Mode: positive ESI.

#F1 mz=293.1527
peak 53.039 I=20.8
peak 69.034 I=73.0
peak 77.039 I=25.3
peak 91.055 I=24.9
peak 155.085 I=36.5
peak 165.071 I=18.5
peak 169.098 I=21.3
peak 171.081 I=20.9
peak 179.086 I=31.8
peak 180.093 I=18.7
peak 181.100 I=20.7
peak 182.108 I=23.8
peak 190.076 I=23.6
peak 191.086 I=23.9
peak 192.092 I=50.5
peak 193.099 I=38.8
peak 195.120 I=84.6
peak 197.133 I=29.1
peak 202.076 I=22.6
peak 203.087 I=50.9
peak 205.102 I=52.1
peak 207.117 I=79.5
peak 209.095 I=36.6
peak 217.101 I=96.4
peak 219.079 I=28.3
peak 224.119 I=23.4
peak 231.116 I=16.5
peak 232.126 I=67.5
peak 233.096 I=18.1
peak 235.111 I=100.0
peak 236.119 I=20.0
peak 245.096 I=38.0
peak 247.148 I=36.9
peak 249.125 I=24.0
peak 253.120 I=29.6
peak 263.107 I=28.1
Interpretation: Ion formula probably C20H21O2+. It comes off at 913 s.
Peaks: 53.039 C4H5+; 69.034 C4H5O+; 77.039 C6H5+; 91.055 C7H7+; 155.085 C12H11+; 165.071 C13H9+; 171.081 C12H11O+; 179.086 C14H11+; 180.093 C14H12+•; 181.100 C14H13+; 191.086 C15H11+; 197.133 C15H17+ (loss of C5H4O2); 207.117 C16H15+ (loss of C4H6O2); 217.101 C17H13+ (loss of C3H8O2); 224.119 C16H16O+•; 231.116 C18H15+ (loss of C2H6O2); 233.096 C17H13O+ (loss of C3H8O); 236.119 C17H16O+•; 245.096 C18H13O+ (loss of C2H8O); 247.148 C19H19+ (loss of CH2O2); 263.107 C18H15O2+ (loss of C2H6)

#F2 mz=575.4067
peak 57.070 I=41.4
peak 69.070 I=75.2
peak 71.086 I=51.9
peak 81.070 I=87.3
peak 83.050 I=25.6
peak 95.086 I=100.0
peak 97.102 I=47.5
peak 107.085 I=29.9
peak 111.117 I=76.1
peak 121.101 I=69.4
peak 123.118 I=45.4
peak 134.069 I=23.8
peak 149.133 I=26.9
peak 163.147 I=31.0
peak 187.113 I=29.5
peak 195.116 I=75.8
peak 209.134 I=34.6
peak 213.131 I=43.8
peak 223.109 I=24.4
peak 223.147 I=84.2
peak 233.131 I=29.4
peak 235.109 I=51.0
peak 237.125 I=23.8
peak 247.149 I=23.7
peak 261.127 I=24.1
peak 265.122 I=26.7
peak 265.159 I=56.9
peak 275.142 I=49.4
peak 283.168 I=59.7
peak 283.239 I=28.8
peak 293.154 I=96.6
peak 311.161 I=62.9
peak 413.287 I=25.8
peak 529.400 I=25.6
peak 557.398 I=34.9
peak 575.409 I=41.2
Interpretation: Ion formula probably C38H55O4+. It comes off at 913 s.
Peaks: 57.070 C4H9+; 69.070 C5H9+; 71.086 C5H11+; 81.070 C6H9+; 83.050 C5H7O+; 95.086 C7H11+; 97.102 C7H13+; 111.117 C8H15+; 121.101 C9H13+; 149.133 C11H17+; 223.147 C17H19+; 247.149 C19H19+; 261.127 C19H17O+; 265.122 C18H17O2+; 265.159 C19H21O+; 283.168 C19H23O2+; 293.154 C20H21O2+; 557.398 C38H53O3+ (loss of H2O); 575.409 C38H55O4+ (precursor)

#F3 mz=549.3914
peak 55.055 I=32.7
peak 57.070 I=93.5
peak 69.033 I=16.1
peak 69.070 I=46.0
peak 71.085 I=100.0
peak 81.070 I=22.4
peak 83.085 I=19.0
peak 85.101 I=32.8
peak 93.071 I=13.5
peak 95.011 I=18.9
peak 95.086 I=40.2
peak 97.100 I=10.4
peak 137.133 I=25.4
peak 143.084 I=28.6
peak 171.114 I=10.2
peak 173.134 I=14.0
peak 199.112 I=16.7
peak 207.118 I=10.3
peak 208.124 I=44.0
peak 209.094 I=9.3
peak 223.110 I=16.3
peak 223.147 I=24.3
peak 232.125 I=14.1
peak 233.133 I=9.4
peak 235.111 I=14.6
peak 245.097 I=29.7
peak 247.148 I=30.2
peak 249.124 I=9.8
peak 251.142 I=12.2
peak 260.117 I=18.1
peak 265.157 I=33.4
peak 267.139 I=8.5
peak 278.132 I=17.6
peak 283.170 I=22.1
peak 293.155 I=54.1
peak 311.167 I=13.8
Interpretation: Ion formula probably C36H53O4+. It comes off at 913 s.
Peaks: 55.055 C4H7+; 57.070 C4H9+; 69.033 C4H5O+; 69.070 C5H9+; 71.085 C5H11+; 81.070 C6H9+; 83.085 C6H11+; 85.101 C6H13+; 93.071 C7H9+; 95.086 C7H11+; 97.100 C7H13+; 137.133 C10H17+; 199.112 C14H15O+; 207.118 C16H15+; 223.147 C17H19+; 232.125 C18H16+•; 233.133 C18H17+; 245.097 C18H13O+; 247.148 C19H19+; 251.142 C18H19O+; 267.139 C18H19O2+; 283.170 C19H23O2+; 293.155 C20H21O2+

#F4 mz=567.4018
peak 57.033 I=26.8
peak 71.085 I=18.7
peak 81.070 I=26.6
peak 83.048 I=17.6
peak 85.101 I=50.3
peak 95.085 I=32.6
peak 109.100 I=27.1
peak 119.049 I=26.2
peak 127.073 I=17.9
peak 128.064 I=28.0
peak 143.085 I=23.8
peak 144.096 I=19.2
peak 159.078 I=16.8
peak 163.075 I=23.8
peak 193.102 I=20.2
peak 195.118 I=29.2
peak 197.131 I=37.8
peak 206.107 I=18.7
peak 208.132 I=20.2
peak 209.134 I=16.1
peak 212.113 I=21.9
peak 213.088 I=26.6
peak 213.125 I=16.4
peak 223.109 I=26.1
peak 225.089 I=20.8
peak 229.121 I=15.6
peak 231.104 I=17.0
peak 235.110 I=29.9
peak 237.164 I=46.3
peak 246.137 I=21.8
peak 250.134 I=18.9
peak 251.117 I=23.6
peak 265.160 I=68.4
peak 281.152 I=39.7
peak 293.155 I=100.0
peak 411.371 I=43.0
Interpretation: Ion formula probably C36H55O5+. It comes off at 913 s.

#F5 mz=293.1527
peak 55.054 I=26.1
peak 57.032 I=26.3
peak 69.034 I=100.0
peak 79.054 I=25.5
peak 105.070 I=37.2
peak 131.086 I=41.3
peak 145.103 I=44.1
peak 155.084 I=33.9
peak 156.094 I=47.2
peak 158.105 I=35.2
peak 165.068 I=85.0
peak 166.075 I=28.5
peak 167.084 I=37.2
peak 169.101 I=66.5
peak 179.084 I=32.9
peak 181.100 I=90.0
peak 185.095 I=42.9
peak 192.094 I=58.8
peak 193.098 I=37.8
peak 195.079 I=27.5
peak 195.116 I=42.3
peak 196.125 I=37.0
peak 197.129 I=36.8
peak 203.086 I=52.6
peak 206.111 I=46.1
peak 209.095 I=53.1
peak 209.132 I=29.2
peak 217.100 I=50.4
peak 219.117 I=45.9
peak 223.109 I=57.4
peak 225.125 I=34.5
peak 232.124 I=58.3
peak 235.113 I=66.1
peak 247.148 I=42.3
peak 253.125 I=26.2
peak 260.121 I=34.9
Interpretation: Ion formula probably C20H21O2+. It comes off at 914 s.

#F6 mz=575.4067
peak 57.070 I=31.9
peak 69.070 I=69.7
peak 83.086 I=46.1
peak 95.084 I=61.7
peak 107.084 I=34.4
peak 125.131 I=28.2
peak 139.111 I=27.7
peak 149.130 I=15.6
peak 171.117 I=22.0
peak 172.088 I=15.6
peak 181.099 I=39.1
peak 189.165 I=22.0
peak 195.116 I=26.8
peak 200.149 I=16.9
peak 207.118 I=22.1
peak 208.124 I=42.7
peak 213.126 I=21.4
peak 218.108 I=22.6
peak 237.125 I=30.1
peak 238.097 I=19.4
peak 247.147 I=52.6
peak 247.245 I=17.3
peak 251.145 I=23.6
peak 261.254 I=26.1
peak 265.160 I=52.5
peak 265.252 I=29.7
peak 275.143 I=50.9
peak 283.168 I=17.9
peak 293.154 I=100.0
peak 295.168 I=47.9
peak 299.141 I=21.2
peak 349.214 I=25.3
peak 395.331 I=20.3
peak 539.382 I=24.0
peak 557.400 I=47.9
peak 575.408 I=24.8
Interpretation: Losses from the precursor: H2O to 557.400. Low-mass fragments fit 171.117 C13H15+, 83.086 C6H11+, 69.070 C5H9+, 57.070 C4H9+. No formula scored well. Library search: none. It comes off at 914 s.

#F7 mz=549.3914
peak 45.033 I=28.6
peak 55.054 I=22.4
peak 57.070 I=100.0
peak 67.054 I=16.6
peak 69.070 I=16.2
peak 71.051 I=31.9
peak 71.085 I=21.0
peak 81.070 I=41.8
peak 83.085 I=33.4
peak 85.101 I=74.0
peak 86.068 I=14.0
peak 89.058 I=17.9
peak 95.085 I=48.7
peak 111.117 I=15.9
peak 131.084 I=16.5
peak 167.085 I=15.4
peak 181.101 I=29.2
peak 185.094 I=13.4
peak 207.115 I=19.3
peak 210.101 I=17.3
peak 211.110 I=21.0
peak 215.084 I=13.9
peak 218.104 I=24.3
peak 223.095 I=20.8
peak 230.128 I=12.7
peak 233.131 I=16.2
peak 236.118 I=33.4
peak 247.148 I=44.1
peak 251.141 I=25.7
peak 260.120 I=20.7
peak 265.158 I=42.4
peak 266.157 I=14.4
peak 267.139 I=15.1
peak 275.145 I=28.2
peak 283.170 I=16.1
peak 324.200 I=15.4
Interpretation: Ion formula probably C36H53O4+. This ion alone may not settle the call. It comes off at 914 s.
Peaks: 45.033 C2H5O+; 55.054 C4H7+; 57.070 C4H9+; 67.054 C5H7+; 69.070 C5H9+; 71.085 C5H11+; 81.070 C6H9+; 83.085 C6H11+; 85.101 C6H13+; 95.085 C7H11+; 111.117 C8H15+; 167.085 C13H11+; 181.101 C14H13+; 247.148 C19H19+; 260.120 C19H16O+•; 265.158 C19H21O+; 267.139 C18H19O2+; 283.170 C19H23O2+

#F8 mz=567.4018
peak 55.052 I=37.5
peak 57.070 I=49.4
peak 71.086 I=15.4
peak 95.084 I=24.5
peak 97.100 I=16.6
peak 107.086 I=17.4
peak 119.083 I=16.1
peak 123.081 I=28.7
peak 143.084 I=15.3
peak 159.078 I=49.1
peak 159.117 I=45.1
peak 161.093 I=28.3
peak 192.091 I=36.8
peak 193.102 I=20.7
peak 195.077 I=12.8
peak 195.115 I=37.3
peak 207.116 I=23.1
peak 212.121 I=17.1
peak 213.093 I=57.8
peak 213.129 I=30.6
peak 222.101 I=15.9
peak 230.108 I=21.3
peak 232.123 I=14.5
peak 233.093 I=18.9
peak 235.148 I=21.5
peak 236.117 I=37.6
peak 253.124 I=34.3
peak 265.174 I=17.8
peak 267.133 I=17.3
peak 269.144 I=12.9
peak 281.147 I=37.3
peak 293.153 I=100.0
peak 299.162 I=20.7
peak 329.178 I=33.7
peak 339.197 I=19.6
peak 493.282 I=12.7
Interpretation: Ion formula probably C36H55O5+. This scan alone may not settle the call. It comes off at 914 s.

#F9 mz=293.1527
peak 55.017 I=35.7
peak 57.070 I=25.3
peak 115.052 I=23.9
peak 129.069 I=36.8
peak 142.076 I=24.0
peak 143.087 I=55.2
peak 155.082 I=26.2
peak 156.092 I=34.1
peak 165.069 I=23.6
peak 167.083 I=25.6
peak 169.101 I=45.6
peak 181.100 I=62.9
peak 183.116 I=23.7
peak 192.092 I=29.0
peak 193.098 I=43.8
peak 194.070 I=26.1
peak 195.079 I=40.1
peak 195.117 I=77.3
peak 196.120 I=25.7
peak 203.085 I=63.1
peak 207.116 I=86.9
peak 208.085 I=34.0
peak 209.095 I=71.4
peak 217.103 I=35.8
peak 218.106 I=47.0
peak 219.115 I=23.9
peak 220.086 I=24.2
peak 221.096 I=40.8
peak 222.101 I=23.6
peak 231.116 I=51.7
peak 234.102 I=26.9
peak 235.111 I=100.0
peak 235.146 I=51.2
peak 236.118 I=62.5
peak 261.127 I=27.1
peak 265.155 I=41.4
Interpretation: Ion formula probably C20H21O2+. May be an in-source fragment. It comes off at 915 s.

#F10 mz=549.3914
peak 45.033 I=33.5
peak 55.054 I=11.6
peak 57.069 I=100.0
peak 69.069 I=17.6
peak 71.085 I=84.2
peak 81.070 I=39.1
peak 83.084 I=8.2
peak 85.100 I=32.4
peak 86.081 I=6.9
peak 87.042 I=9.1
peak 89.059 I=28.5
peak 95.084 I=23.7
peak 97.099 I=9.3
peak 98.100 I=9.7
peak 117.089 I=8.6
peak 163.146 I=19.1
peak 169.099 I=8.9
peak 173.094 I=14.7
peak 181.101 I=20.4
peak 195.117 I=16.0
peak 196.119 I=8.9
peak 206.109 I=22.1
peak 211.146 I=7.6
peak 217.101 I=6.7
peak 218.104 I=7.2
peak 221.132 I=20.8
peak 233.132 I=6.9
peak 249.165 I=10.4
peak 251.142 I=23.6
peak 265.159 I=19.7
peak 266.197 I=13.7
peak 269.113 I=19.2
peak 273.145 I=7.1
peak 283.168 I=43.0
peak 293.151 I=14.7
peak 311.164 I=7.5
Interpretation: Ion formula probably C36H53O4+. It comes off at 915 s.
Peaks: 45.033 C2H5O+; 55.054 C4H7+; 57.069 C4H9+; 71.085 C5H11+; 81.070 C6H9+; 181.101 C14H13+; 195.117 C15H15+; 206.109 C16H14+•; 217.101 C17H13+; 221.132 C17H17+; 233.132 C18H17+; 249.165 C19H21+; 265.159 C19H21O+; 283.168 C19H23O2+; 311.164 C20H23O3+

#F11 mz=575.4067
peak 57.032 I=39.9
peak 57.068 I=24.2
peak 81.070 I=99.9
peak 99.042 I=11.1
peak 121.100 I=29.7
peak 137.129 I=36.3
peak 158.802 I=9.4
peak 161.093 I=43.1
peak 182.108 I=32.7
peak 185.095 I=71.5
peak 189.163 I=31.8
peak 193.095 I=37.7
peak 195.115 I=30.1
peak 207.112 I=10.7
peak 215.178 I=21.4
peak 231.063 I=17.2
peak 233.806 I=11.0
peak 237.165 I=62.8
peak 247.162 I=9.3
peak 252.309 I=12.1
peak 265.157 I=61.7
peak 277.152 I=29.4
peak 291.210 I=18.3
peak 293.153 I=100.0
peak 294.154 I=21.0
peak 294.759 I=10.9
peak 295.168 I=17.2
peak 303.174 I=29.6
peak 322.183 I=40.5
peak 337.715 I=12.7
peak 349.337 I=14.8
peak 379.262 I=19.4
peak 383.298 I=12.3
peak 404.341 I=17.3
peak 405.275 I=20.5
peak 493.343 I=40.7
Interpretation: Ion formula probably C38H55O4+. It comes off at 915 s.

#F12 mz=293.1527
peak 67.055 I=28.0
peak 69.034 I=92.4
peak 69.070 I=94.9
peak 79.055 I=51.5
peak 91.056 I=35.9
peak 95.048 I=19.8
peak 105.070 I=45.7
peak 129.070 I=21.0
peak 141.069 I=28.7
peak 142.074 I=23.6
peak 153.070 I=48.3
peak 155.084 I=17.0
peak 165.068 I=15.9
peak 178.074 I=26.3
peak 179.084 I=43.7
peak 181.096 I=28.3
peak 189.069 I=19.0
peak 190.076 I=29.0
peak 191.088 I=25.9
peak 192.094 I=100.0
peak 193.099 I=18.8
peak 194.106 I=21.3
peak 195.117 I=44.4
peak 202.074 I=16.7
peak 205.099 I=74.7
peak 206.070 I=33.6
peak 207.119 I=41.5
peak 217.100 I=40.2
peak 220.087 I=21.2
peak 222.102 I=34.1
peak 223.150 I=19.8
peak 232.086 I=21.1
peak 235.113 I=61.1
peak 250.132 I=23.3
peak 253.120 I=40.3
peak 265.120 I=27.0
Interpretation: Ion formula probably C20H21O2+. It comes off at 916 s.

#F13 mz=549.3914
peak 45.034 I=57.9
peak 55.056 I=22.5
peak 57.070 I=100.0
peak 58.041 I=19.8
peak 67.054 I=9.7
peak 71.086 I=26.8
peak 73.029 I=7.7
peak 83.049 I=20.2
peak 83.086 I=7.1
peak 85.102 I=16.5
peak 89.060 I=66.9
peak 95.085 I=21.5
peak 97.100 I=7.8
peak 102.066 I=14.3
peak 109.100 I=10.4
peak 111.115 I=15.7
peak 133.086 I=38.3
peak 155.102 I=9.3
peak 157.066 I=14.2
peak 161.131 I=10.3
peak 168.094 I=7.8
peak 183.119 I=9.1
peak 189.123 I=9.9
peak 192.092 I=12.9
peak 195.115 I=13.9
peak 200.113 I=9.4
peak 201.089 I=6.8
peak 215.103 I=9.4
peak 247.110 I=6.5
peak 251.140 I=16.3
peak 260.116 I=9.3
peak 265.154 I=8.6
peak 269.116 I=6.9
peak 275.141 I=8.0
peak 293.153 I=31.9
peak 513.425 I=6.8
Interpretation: Ion formula probably C36H53O4+. This scan alone may not settle the call. It comes off at 916 s.
Peaks: 45.034 C2H5O+; 57.070 C4H9+; 67.054 C5H7+; 71.086 C5H11+; 73.029 C3H5O2+; 83.049 C5H7O+; 83.086 C6H11+; 85.102 C6H13+; 97.100 C7H13+; 293.153 C20H21O2+

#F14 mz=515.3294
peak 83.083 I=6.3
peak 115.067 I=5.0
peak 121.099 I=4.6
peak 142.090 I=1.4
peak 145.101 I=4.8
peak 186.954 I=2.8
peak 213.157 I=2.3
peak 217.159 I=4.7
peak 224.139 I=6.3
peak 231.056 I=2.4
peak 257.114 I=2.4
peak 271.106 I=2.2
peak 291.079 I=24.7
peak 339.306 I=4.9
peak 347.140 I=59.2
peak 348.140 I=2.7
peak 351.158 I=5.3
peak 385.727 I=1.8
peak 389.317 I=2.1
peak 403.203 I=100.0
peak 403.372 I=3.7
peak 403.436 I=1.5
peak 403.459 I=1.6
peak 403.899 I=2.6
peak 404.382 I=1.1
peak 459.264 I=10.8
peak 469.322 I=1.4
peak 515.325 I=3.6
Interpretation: C31H48O4P+; most likely C31H47O4P as [M+H]+. No structure assigned. It comes off at 917 s.
Peaks: 145.101 C11H13+; 217.159 C15H21O+; 291.079 C15H16O4P+; 339.306 C25H39+; 347.140 C19H24O4P+; 403.203 C23H32O4P+; 459.264 C27H40O4P+ (loss of C4H8); 515.325 C31H48O4P+ (precursor)

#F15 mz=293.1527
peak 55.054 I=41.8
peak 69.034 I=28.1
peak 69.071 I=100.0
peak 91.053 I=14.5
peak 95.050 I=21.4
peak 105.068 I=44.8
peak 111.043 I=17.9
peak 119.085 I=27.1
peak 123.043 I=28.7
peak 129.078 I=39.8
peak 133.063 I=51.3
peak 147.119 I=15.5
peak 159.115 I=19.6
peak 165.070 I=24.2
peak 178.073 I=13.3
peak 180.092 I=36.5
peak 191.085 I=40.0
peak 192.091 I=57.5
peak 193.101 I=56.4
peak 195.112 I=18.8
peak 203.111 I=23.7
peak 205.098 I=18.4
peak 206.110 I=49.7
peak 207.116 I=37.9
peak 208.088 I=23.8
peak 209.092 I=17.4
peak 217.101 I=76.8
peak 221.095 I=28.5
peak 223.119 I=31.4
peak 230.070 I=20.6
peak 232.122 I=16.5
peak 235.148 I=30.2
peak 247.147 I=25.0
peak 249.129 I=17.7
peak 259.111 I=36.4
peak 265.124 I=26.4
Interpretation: Ion formula probably C20H21O2+. It comes off at 918 s.
Peaks: 55.054 C4H7+; 69.034 C4H5O+; 69.071 C5H9+; 95.050 C6H7O+; 119.085 C9H11+; 123.043 C7H7O2+; 165.070 C13H9+; 180.092 C14H12+•; 191.085 C15H11+; 193.101 C15H13+; 208.088 C15H12O+•; 217.101 C17H13+ (loss of C3H8O2); 235.148 C18H19+ (loss of C2H2O2); 247.147 C19H19+ (loss of CH2O2); 259.111 C19H15O+ (loss of CH6O); 265.124 C18H17O2+ (loss of C2H4)
Structure candidates for C20H20O2 [M+H]+, most likely first: C=C1CC2COC(=O)C2(Cc2cc3ccccc3cc2C)C1 (0.14); C=C1CC2COC(=O)C2(Cc2ccc3cc(C)ccc3c2)C1 (0.07); CC(C)=Cc1cc(C)c2ccc(C)c3c2c1C(C)=C(O)C3=O (0.04); other (0.75)

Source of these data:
Source: Sandwithia guyanensis
Mass spectrometer: 6520 Quadrupole Time-of-Flight LC/MS
Preparation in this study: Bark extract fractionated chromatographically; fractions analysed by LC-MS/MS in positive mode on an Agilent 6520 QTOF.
Fraction: F14
Material: bark
Title: Sandwithia guyanensis extract and fractions
Tags: Sandwithia, Euphorbiaceae
